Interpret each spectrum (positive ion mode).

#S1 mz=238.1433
strong (>30%): 178.1228 [C11H16NO+ (C2H4O2 lost)] 238.1438 [C13H20NO3+ (precursor)]
medium (5-30%): 136.1122 [C9H14N+] 109.0652 [C7H9O+]
weak (<5%): 137.0962 [C9H13O+] 148.0758 125.0156 119.0860 150.1278 109.1016 94.0656 108.0812 91.0546 67.0550
Assignment: Likely formula C13H19NO3 ([M+H]+, ion C13H20NO3+). Class: Azoles. Confidence 0.88. tR 2.7 min.

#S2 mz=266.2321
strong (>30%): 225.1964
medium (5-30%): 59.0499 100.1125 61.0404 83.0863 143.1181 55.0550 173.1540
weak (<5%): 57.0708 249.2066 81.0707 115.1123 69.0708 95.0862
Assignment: The ion is C13H32NO4+. This scan alone may not settle the call. Much of the strong signal is not assigned to this ion. tR 2.8 min.

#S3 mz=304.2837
strong (>30%): 304.2846 [C17H38NO3+ (precursor)]
medium (5-30%): 122.0815 [C4H12NO3+] 57.0707 [C4H9+] 74.0607 [C3H8NO+] 56.0503 [C3H6N+] 71.0862 [C5H11+] 58.0659 [C3H8N+] 88.0762 [C4H10NO+] 85.1018 [C6H13+] 118.0866 [C5H12NO2+]
weak (<5%): 256.2632 60.0452 [C2H6NO+] 86.0607 [C4H8NO+] 113.0602 [C6H9O2+]
Assignment: Likely formula C17H37NO3 ([M+H]+, ion C17H38NO3+). Class: Organonitrogen compounds. Confidence 0.83. tR 2.7 min.
Ranked candidates for C17H37NO3 [M+H]+: 0.49 N,N-bis(2-hydroxyethyl)tridecan-1-amine oxide, CCCCCCCCCCCCC[N+]([O-])(CCO)CCO | 0.51 none of these

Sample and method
Sample origin: Mus musculus
Instrument: Q Exactive Plus
Run details: health: healthy; extract: methanol-water then dichloromethane-methanol; treatment: uninfected control; latitude and longitude as deposited: 35.19 N, 97.44 W; material: lung tissue; method: C8 reverse phase, positive polarity, ddMS2, Q Exactive Plus
Dataset: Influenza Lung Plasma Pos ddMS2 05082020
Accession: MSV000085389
